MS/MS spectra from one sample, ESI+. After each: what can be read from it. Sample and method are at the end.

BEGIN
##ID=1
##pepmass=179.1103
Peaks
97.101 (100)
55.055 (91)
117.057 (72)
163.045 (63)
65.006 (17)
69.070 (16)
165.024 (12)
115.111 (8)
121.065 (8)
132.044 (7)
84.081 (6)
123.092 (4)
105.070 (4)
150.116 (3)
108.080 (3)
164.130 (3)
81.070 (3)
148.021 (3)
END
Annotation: Ion formula probably C8H19O2S+. This spectrum alone may not be enough to confirm it. It comes off at 2.5 min.
Annotated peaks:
- m/z 115.111 C7H15O+ (CH4OS lost)
- m/z 97.101 C7H13+ (CH6O2S lost)
- m/z 69.070 C5H9+ (C3H10O2S lost)
- m/z 65.006 CH5OS+ (C7H14O lost)
- m/z 55.055 C4H7+ (C4H12O2S lost)
Structure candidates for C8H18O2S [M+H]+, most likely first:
- 14% C[S+]([O-])CCCCCCCO (in silico)
- 86% something else

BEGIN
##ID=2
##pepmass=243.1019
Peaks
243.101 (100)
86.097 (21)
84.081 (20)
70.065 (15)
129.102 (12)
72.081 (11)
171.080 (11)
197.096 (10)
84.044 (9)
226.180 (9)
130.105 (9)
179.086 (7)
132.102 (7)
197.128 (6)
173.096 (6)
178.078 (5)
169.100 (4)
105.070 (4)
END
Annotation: Mass differences fit CH2O2 to 197.096, CH2O2 + H2O to 179.086, C2H2O3 to 169.100. Low-mass fragments fit 132.102 C6H14NO2+, 129.102 C6H13N2O+, 105.070 C8H9+, 86.097 C5H12N+, 84.081 C5H10N+, 84.044 C4H6NO+, 72.081 C4H10N+, 70.065 C4H8N+. Commonly read as 86.097 (leucine or isoleucine immonium), 84.081 (lysine or pipecolate immonium), 84.044 (glutamate or glutamine fragment), though other structures fit. No confident formula. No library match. It comes off at 2.5 min.

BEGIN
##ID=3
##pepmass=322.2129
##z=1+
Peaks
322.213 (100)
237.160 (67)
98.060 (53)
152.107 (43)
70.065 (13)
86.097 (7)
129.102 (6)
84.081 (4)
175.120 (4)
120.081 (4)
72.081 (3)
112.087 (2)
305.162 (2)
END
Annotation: Ion C17H28N3O3+, likely [M+H]+ of C17H27N3O3; structure open. It comes off at 2.5 min.
Annotated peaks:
- m/z 322.213 C17H28N3O3+ precursor
- m/z 237.160 C13H21N2O2+ (C4H7NO lost)
- m/z 152.107 C9H14NO+ (C8H14N2O2 lost)
- m/z 129.102 C6H13N2O+ (C11H15NO2 lost)
- m/z 120.081 C8H10N+
- m/z 98.060 C5H8NO+
- m/z 86.097 C5H12N+
- m/z 84.081 C5H10N+
- m/z 72.081 C4H10N+
- m/z 70.065 C4H8N+

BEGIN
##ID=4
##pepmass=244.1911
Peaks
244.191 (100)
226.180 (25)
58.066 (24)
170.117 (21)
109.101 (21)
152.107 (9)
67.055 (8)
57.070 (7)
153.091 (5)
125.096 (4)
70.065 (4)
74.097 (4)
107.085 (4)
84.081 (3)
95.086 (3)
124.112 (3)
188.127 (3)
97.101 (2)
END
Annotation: Ion formula probably C13H26NO3+. It comes off at 2.5 min.
Annotated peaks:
- m/z 244.191 C13H26NO3+ precursor
- m/z 226.180 C13H24NO2+ (H2O lost)
- m/z 188.127 C9H18NO3+ (C4H8 lost)
- m/z 170.117 C9H16NO2+ (C4H10O lost)
- m/z 125.096 C8H13O+ (C5H13NO2 lost)
- m/z 124.112 C8H14N+ (C5H12O3 lost)
- m/z 109.101 C8H13+ (C5H13NO3 lost)
- m/z 107.085 C8H11+ (C5H15NO3 lost)
- m/z 97.101 C7H13+ (C6H13NO3 lost)
- m/z 95.086 C7H11+ (C6H15NO3 lost)
- m/z 84.081 C5H10N+ (C8H16O3 lost)
- m/z 74.097 C4H12N+ (C9H14O3 lost)
- m/z 70.065 C4H8N+ (C9H18O3 lost)
- m/z 67.055 C5H7+ (C8H19NO3 lost)
- m/z 58.066 C3H8N+ (C10H18O3 lost)
- m/z 57.070 C4H9+ (C9H17NO3 lost)

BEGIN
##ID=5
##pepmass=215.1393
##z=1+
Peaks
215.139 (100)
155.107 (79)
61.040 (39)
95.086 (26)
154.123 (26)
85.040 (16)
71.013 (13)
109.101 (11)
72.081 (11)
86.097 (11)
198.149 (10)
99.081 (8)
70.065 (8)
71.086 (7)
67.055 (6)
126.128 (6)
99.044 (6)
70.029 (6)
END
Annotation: Tentatively Dethiobiotin, CC1NC(=O)NC1CCCCCC(=O)O (C10H18N2O3, [M+H]+). It comes off at 2.6 min.
Annotated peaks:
- m/z 215.139 C10H19N2O3+ precursor
- m/z 155.107 C9H15O2+ (CH4N2O lost)
- m/z 154.123 C9H16NO+ (CH3NO2 lost)
- m/z 126.128 C8H16N+ (C2H3NO3 lost)
- m/z 109.101 C8H13+ (C2H6N2O3 lost)
- m/z 99.081 C6H11O+ (C4H8N2O2 lost)
- m/z 99.044 C5H7O2+ (C5H12N2O lost)
- m/z 95.086 C7H11+ (C3H8N2O3 lost)
- m/z 86.097 C5H12N+ (C5H7NO3 lost)
- m/z 85.040 C3H5N2O+ (C7H14O2 lost)
- m/z 72.081 C4H10N+ (C6H9NO3 lost)
- m/z 71.086 C5H11+ (C5H8N2O3 lost)
- m/z 71.013 C3H3O2+ (C7H16N2O lost)
- m/z 70.065 C4H8N+ (C6H11NO3 lost)
- m/z 70.029 C3H4NO+ (C7H15NO2 lost)
- m/z 67.055 C5H7+ (C5H12N2O3 lost)
Structure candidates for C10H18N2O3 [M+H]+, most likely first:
- 58% Dethiobiotin, CC1NC(=O)NC1CCCCCC(=O)O
- 42% something else

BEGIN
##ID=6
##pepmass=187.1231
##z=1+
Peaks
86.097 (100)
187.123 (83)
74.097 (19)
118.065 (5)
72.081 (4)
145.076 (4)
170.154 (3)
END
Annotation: Ion C12H15N2+, likely [M+H]+ of C12H14N2; structure open. It comes off at 2.6 min.

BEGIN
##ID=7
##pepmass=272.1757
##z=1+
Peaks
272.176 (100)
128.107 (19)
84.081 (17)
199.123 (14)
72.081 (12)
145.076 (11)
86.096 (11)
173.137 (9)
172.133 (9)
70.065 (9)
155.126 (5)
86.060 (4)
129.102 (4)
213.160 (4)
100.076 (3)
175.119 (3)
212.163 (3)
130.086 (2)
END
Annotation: Ion formula probably C16H22N3O+. May be an in-source fragment. It comes off at 2.7 min.
Annotated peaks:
- m/z 272.176 C16H22N3O+ precursor
- m/z 199.123 C13H15N2+ (C3H7NO lost)
- m/z 145.076 C9H9N2+ (C7H13NO lost)
- m/z 129.102 C6H13N2O+ (C10H9N lost)
- m/z 128.107 C7H14NO+ (C9H8N2 lost)
- m/z 100.076 C5H10NO+ (C11H12N2 lost)
- m/z 86.096 C5H12N+ (C11H10N2O lost)
- m/z 86.060 C4H8NO+ (C12H14N2 lost)
- m/z 84.081 C5H10N+ (C11H12N2O lost)
- m/z 72.081 C4H10N+
- m/z 70.065 C4H8N+

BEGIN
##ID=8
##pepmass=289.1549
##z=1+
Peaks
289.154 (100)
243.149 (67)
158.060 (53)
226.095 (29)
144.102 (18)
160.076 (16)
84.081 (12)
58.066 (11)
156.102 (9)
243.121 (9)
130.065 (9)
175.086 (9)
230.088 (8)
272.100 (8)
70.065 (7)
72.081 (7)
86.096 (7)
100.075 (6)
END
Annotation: Ion C16H21N2O3+, likely [M+H]+ of C16H20N2O3; structure open. It comes off at 2.7 min.
Annotated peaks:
- m/z 289.154 C16H21N2O3+ precursor
- m/z 243.149 C15H19N2O+ (CH2O2 lost)
- m/z 175.086 C10H11N2O+ (C6H10O2 lost)
- m/z 160.076 C10H10NO+ (C6H11NO2 lost)
- m/z 158.060 C10H8NO+ (C6H13NO2 lost)
- m/z 156.102 C8H14NO2+ (C8H7NO lost)
- m/z 144.102 C7H14NO2+ (C9H7NO lost)
- m/z 130.065 C9H8N+ (C7H13NO3 lost)
- m/z 100.075 C5H10NO+ (C11H11NO2 lost)
- m/z 86.096 C5H12N+
- m/z 84.081 C5H10N+
- m/z 72.081 C4H10N+
- m/z 70.065 C4H8N+
- m/z 58.066 C3H8N+

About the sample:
Source given for the study: environmental samples
MS platform: Q Exactive
Study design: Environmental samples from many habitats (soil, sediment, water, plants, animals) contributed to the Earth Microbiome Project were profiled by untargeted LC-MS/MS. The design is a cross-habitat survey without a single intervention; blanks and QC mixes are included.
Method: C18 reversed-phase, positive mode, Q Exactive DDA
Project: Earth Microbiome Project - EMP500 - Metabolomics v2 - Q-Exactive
